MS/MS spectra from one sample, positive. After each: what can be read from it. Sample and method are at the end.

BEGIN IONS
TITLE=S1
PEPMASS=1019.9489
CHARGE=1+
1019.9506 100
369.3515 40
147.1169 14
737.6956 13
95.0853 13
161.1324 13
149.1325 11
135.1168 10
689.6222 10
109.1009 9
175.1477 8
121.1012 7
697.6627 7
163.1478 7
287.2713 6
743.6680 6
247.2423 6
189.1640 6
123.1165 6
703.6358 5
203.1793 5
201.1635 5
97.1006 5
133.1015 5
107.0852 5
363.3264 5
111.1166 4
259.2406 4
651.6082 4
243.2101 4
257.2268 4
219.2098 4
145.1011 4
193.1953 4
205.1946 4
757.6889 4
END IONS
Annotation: Tentatively CC(C)CCCC(C)C1CCC2C3CC=C4CC(CCCCCCCCC=CCCCCCCCC(=O)OC5CCC6(C)C(=CCC7C6CCC6(C)C(C(C)CCCC(C)C)CCC76)C5)CCC4(C)C3CCC12C or a related isomer (C72H122O2, [M+H]+). Likely class: Steroids and steroid derivatives. Eluted at 29.0 min.
Chance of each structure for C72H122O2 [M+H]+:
- CC(C)CCCC(C)C1CCC2C3CC=C4CC(CCCCCCCCC=CCCCCCCCC(=O)OC5CCC6(C)C(=CCC7C6CCC6(C)C(C(C)CCCC(C)C)CCC76)C5)CCC4(C)C3CCC12C (40%)
- something else (60%)
Annotated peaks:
- 1019.9506 = C72H123O2+ (precursor)
- 743.6680 = C52H87O2+
- 737.6956 = C54H89+
- 703.6358 = C49H83O2+
- 697.6627 = C51H85+
- 689.6222 = C48H81O2+
- 651.6082 = C45H79O2+
- 369.3515 = C27H45+
- 363.3264 = C24H43O2+
- 257.2268 = C19H29+
- 247.2423 = C18H31+
- 243.2101 = C18H27+
- 219.2098 = C16H27+
- 205.1946 = C15H25+
- 203.1793 = C15H23+
- 201.1635 = C15H21+
- 193.1953 = C14H25+
- 189.1640 = C14H21+
- 175.1477 = C13H19+
- 163.1478 = C12H19+
- 161.1324 = C12H17+
- 149.1325 = C11H17+
- 147.1169 = C11H15+
- 145.1011 = C11H13+
- 135.1168 = C10H15+
- 133.1015 = C10H13+
- 123.1165 = C9H15+
- 121.1012 = C9H13+
- 111.1166 = C8H15+
- 109.1009 = C8H13+
- 107.0852 = C8H11+
- 97.1006 = C7H13+
- 95.0853 = C7H11+

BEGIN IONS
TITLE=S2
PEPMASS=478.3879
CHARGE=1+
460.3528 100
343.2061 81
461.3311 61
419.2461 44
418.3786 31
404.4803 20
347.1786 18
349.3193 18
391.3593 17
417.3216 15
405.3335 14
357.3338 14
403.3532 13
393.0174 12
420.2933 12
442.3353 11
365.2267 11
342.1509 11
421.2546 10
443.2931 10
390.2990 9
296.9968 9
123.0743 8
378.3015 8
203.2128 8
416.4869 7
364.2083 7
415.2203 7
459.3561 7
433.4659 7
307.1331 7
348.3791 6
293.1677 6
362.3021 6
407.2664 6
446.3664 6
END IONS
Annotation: Tentative composition C29H52NO4+. Eluted at 29.7 min.

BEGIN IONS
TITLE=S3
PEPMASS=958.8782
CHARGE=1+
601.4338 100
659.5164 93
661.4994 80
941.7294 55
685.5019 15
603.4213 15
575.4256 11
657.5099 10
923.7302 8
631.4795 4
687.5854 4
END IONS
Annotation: Tentative composition C61H116NO6+. Much of the strong signal is not assigned to this ion. Eluted at 29.2 min.

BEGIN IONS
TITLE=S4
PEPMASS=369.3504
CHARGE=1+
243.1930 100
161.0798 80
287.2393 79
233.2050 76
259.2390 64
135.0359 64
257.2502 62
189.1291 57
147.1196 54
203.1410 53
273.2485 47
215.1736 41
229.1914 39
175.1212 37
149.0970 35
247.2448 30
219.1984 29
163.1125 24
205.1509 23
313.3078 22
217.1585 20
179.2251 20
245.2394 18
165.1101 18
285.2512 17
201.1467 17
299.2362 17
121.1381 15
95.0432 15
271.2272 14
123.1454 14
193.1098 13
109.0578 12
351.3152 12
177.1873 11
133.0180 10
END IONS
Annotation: Tentative composition C27H45+. This scan alone may not settle the call. Much of the strong signal is not assigned to this ion. Eluted at 29.7 min.

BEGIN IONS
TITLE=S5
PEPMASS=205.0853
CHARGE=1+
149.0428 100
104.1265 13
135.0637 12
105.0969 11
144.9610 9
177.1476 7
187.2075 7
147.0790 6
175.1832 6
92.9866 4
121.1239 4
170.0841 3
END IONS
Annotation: Tentative composition C12H13O3+. This scan alone may not settle the call. Much of the strong signal is not assigned to this ion. Eluted at 29.6 min.

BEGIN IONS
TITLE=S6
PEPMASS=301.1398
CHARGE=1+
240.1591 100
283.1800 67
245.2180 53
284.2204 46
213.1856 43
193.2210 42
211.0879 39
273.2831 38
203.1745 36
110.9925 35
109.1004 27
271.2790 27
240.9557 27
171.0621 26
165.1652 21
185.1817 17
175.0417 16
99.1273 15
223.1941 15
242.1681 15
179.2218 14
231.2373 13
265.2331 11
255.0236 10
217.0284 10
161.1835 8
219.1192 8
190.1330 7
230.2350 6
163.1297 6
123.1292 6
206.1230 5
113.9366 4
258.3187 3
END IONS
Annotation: Composition C16H22NaO4+; not identified further. This scan alone may not settle the call. Eluted at 28.7 min.

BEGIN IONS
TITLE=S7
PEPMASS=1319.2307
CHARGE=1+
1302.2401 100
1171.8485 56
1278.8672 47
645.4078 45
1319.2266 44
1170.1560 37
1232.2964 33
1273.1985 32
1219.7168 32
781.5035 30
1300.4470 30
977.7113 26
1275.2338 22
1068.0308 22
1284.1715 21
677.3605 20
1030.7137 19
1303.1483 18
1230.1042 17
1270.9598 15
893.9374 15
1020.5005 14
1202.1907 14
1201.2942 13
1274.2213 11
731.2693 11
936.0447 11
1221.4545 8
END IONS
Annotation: Composition C90H160NO4+; not identified further. This ion alone may not settle the call. Much of the strong signal is not assigned to this ion. Eluted at 29.0 min.

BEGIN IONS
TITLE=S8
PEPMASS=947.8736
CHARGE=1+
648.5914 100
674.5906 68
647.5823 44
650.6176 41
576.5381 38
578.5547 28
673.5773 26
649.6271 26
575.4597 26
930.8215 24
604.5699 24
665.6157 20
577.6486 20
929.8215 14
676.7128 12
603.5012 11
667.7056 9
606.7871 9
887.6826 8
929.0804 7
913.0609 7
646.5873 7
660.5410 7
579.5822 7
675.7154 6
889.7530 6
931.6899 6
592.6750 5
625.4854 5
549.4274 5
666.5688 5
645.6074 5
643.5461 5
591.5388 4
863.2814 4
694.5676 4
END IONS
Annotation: Tentative composition C59H115N2O6+. This ion alone may not settle the call. Eluted at 29.2 min.

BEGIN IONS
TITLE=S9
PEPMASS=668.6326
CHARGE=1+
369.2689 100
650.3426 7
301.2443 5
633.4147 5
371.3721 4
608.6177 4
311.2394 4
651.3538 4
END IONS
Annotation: Composition C45H82NO2+; not identified further. This scan alone may not settle the call. Much of the strong signal is not assigned to this ion. Eluted at 28.9 min.

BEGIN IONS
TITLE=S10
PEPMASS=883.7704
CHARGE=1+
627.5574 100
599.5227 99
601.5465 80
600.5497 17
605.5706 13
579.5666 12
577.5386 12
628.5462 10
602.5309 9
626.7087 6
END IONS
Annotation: C55H104NaO6+; most likely C55H104O6 as [M+Na]+. No structure assigned. Likely class: Glycerolipids. This scan alone may not settle the call. Eluted at 28.7 min.
Annotated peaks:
- 627.5574 = C38H75O6+
- 599.5227 = C36H71O6+

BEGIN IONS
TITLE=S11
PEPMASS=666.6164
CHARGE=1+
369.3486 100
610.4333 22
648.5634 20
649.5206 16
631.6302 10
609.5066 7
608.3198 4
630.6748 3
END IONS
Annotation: Tentative composition C45H80NO2+. Eluted at 28.8 min.

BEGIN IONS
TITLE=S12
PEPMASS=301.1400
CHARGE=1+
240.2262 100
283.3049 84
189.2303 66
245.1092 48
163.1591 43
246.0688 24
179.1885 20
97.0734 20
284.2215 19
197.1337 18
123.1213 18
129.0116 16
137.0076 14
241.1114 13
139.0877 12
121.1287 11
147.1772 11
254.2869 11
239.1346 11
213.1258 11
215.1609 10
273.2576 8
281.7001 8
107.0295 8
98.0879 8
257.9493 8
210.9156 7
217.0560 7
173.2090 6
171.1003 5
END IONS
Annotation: Tentative composition C16H22NaO4+. This scan alone may not settle the call. Eluted at 29.2 min.

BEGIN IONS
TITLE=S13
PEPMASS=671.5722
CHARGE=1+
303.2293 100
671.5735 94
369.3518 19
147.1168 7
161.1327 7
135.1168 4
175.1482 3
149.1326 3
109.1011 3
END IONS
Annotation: Tentatively the lipid CE 18:2 (C45H76O2, [M+Na]+). Eluted at 28.9 min.
Annotated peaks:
- 671.5735 = C45H76NaO2+ (precursor)
- 369.3518 = C27H45+
- 303.2293 = C18H32NaO2+
- 161.1327 = C12H17+
- 147.1168 = C11H15+

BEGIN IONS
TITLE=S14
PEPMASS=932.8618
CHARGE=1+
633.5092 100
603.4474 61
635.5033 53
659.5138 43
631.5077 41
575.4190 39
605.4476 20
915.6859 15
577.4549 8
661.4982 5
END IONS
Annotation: Tentative composition C59H114NO6+. Much of the strong signal is not assigned to this ion. Eluted at 29.3 min.

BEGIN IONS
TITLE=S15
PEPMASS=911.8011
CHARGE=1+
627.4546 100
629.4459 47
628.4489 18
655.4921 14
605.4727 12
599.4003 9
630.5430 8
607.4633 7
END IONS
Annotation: Composition C57H108NaO6+; not identified further. This scan alone may not settle the call. Much of the strong signal is not assigned to this ion. Eluted at 29.3 min.

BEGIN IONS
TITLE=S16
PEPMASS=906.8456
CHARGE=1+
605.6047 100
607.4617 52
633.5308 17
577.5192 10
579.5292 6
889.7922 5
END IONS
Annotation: Tentative composition C57H112NO6+. Eluted at 29.1 min.

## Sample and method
Instrument: LTQ Velos ETD
Run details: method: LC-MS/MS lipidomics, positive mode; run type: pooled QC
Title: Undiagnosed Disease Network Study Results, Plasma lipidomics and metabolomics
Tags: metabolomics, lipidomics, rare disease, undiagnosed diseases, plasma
